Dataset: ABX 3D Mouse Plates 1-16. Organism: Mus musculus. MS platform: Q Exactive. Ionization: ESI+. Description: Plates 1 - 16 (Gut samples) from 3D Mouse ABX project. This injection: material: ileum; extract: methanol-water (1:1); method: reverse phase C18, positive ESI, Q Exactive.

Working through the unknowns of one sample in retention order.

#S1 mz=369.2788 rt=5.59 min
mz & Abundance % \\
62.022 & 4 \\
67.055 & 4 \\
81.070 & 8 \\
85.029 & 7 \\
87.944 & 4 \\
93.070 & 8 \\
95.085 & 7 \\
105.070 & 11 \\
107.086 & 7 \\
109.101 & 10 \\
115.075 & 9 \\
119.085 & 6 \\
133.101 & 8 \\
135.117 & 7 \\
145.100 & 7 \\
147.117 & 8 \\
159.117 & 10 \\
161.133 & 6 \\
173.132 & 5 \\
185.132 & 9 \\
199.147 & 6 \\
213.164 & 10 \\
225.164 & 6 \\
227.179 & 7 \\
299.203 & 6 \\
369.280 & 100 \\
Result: Likely formula C25H40O4 ([M+H-2H2O]+, ion C25H37O2+). Likely class: Steroids and steroid derivatives.
Assigned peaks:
  67.055: C5H7+
  81.070: C6H9+
  85.029: C4H5O2+
  93.070: C7H9+
  95.085: C7H11+
  105.070: C8H9+
  107.086: C8H11+
  109.101: C8H13+
  115.075: C6H11O2+
  119.085: C9H11+
  133.101: C10H13+
  135.117: C10H15+
  145.100: C11H13+
  147.117: C11H15+
  159.117: C12H15+
  161.133: C12H17+
  173.132: C13H17+
  185.132: C14H17+
  213.164: C16H21+
  225.164: C17H21+
  227.179: C17H23+
  369.280: C25H37O2+ (precursor)

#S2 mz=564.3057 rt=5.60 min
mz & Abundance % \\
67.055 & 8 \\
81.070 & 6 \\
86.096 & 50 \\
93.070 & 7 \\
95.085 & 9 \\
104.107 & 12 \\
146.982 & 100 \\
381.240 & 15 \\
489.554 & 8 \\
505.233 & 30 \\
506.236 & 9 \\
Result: Probably LPC 20:5, C28H48NO7P, as [M+Na]+. A better scan would help confirm this.
Assigned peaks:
  67.055: C5H7+
  81.070: C6H9+
  86.096: C5H12N+
  93.070: C7H9+
  95.085: C7H11+
  104.107: C5H14NO+
  146.982: C2H5NaO4P+
  505.233: C25H39NaO7P+ loss of C3H9N

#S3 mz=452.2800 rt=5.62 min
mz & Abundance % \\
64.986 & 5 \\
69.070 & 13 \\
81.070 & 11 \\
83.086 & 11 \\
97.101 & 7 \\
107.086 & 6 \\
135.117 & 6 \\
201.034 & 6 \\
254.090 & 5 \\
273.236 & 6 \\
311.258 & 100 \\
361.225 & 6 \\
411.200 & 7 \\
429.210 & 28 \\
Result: By mass alone: 135.117 C10H15+, 107.086 C8H11+, 97.101 C7H13+, 83.086 C6H11+, 81.070 C6H9+, 69.070 C5H9+. Tentative formulas, best first: C28H38NO4+, score 0.23.

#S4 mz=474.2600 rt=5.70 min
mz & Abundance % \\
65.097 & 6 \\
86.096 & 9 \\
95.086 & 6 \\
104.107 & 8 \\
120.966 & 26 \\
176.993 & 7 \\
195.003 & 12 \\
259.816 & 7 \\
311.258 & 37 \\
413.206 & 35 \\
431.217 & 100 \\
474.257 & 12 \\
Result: Tentatively the lipid LPE 16:1 (C21H42NO7P, [M+Na]+).
Assigned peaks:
  86.096: C5H12N+
  95.086: C7H11+
  104.107: C5H14NO+
  195.003: C3H9NaO6P+
  311.258: C19H35O3+
  413.206: C19H35NaO6P+ loss of C2H7NO
  431.217: C19H37NaO7P+ loss of C2H5N
  474.257: C21H42NNaO7P+ (precursor)

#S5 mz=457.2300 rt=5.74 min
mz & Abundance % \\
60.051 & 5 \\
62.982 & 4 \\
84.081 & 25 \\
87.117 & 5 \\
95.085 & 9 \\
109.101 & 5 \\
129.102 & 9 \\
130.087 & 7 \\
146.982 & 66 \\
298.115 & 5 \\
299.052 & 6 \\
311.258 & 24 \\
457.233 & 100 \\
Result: By mass alone: 130.087 C6H12NO2+, 109.101 C8H13+, 95.085 C7H11+, 87.117 C6H15+, 84.081 C5H10N+. Commonly read as 84.081 (lysine or pipecolate immonium), though other structures fit.

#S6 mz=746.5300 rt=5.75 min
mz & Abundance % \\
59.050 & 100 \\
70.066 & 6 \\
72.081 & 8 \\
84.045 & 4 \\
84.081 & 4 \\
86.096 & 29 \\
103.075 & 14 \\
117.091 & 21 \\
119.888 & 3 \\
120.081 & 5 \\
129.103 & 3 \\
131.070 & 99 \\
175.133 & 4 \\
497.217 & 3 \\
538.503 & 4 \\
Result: By mass alone: 131.070 C6H11O3+, 120.081 C8H10N+, 117.091 C6H13O2+, 103.075 C5H11O2+, 86.096 C5H12N+, 72.081 C4H10N+, 70.066 C4H8N+, 59.050 C3H7O+. Commonly read as 86.096 (leucine or isoleucine immonium), though other structures fit. Tentative formulas, best first: C40H77NO9P+, score 0.23.

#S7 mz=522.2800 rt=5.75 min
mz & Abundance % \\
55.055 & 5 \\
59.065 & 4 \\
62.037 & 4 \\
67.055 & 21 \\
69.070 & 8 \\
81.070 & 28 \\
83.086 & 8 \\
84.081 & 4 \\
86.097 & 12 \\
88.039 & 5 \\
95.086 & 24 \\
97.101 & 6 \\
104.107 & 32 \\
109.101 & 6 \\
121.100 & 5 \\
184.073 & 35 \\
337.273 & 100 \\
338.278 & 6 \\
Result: Tentatively the lipid LPS 18:2 (C24H44NO9P, [M+H]+).
Assigned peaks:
  55.055: C4H7+
  67.055: C5H7+
  69.070: C5H9+
  81.070: C6H9+
  83.086: C6H11+
  84.081: C5H10N+
  86.097: C5H12N+
  88.039: C3H6NO2+
  95.086: C7H11+
  97.101: C7H13+
  104.107: C5H14NO+
  109.101: C8H13+
  121.100: C9H13+
  184.073: C5H15NO4P+
  337.273: C21H37O3+

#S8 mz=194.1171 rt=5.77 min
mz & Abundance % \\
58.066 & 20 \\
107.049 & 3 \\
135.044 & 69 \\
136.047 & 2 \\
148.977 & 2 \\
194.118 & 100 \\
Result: Tentatively (4-carboxyphenyl)methyl-trimethylazanium, C[N+](C)(C)Cc1ccc(C(=O)O)cc1 (C11H16NO2, [M]+).
Assigned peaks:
  58.066: C3H8N+
  107.049: C7H7O+ loss of C4H9NO
  135.044: C8H7O2+ loss of C3H9N
  194.118: C11H16NO2+ (precursor)
Candidates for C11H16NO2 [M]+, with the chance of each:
  (4-carboxyphenyl)methyl-trimethylazanium, C[N+](C)(C)Cc1ccc(C(=O)O)cc1 58%
  (3-carboxyphenyl)methyl-trimethylazanium, C[N+](C)(C)Cc1cccc(C(=O)O)c1 6%
  not listed 36%

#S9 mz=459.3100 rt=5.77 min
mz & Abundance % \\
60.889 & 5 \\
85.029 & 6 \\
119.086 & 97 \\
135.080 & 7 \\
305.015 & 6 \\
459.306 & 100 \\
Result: By mass alone: 119.086 C9H11+, 85.029 C4H5O2+. Tentative formulas, best first: C28H43O5+, score 0.37.

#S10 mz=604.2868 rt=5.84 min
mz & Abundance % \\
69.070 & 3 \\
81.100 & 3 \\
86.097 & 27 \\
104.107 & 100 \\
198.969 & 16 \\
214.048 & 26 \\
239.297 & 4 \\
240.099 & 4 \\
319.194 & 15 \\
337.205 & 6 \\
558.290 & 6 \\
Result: By mass alone: 104.107 C5H14NO+, 86.097 C5H12N+. Commonly read as 104.107 (choline), 86.097 (leucine or isoleucine immonium), though other structures fit. Tentative formulas, best first: C31H46N3O5S2+, score 0.09.

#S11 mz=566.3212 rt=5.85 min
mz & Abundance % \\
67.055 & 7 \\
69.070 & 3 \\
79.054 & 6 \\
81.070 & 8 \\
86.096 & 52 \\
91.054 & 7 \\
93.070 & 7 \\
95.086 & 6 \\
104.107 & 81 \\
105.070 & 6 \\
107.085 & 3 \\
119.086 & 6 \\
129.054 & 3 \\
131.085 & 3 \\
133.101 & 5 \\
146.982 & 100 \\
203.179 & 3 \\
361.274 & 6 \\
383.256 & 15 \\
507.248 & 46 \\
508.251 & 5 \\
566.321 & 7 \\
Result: Likely formula C28H50NO7P ([M+Na]+, ion C28H50NNaO7P+). Likely class: Glycerophospholipids.
Assigned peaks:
  67.055: C5H7+
  79.054: C6H7+
  81.070: C6H9+
  86.096: C5H12N+
  91.054: C7H7+
  93.070: C7H9+
  95.086: C7H11+
  104.107: C5H14NO+
  105.070: C8H9+
  119.086: C9H11+
  133.101: C10H13+
  146.982: C2H5NaO4P+
  361.274: C23H37O3+
  507.248: C25H41NaO7P+ loss of C3H9N
  566.321: C28H50NNaO7P+ (precursor)

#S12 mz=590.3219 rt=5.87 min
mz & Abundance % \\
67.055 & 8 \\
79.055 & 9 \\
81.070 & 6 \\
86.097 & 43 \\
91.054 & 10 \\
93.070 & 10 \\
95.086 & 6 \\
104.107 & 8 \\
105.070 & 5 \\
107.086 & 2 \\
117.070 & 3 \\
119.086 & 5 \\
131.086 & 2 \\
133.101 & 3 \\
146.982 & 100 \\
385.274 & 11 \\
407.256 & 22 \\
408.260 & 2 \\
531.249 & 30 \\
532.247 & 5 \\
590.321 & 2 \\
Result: Tentatively the lipid LPC 22:6 (C30H50NO7P, [M+Na]+).
Assigned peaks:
  67.055: C5H7+
  79.055: C6H7+
  81.070: C6H9+
  86.097: C5H12N+
  91.054: C7H7+
  93.070: C7H9+
  95.086: C7H11+
  104.107: C5H14NO+
  105.070: C8H9+
  119.086: C9H11+
  146.982: C2H5NaO4P+
  385.274: C25H37O3+
  531.249: C27H41NaO7P+ loss of C3H9N
  590.321: C30H50NNaO7P+ (precursor)

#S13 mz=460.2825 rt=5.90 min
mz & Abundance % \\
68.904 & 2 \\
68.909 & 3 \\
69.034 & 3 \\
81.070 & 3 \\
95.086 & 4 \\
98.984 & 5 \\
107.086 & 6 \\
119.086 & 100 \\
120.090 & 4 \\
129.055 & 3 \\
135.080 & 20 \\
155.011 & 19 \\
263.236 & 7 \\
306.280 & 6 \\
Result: Ion formula probably C23H43NO6P+. This ion alone may not settle the call.
Assigned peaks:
  98.984: H4O4P+
  107.086: C8H11+
  119.086: C9H11+
  135.080: C9H11O+
  155.011: C3H8O5P+
  263.236: C18H31O+
  306.280: C20H36NO+

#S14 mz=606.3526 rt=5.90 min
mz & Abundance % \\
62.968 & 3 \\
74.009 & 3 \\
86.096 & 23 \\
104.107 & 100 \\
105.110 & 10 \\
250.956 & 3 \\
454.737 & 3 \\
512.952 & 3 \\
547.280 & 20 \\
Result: Tentatively the lipid LPC 23:5 (C31H54NO7P, [M+Na]+).
Assigned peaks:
  86.096: C5H12N+
  104.107: C5H14NO+
  547.280: C28H45NaO7P+ loss of C3H9N

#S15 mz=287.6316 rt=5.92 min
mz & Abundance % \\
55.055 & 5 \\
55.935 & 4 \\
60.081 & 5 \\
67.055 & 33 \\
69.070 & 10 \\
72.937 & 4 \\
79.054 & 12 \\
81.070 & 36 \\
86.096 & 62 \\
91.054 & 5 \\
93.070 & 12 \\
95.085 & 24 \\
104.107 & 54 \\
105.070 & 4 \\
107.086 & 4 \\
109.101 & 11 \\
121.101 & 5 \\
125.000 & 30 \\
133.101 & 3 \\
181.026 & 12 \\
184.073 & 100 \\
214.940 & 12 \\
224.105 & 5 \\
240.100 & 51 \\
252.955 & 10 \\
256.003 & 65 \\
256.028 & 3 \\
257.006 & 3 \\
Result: By mass alone: 86.096 C5H12N+, 81.070 C6H9+, 79.054 C6H7+, 69.070 C5H9+, 67.055 C5H7+.

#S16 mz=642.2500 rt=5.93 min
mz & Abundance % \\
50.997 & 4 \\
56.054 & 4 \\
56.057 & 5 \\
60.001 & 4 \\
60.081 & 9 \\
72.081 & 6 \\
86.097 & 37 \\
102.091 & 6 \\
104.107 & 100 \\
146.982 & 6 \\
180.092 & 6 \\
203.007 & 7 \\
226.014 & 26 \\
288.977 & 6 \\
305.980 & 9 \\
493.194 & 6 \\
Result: By mass alone: 104.107 C5H14NO+, 102.091 C5H12NO+, 86.097 C5H12N+, 60.081 C3H10N+. Commonly read as 104.107 (choline), 86.097 (leucine or isoleucine immonium), though other structures fit.

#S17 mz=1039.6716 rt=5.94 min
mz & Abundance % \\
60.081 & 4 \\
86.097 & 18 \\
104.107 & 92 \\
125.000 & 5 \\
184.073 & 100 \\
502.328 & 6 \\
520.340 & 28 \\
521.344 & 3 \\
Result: Ion formula probably C52H101N2O14P2+. Likely class: Glycerophospholipids.
Assigned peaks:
  60.081: C3H10N+
  86.097: C5H12N+
  104.107: C5H14NO+
  125.000: C2H6O4P+
  184.073: C5H15NO4P+
  502.328: C26H49NO6P+

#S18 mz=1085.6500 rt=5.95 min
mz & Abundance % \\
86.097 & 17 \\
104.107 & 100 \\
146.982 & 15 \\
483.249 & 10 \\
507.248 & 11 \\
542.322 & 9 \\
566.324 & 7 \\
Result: Ion formula probably C54H100N2NaO14P2+.
Assigned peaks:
  86.097: C5H12N+
  104.107: C5H14NO+
  146.982: C2H5NaO4P+

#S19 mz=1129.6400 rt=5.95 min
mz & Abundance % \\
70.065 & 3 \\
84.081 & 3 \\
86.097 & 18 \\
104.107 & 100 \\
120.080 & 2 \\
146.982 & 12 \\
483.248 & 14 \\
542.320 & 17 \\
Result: By mass alone: 104.107 C5H14NO+, 86.097 C5H12N+. Commonly read as 104.107 (choline), though other structures fit.
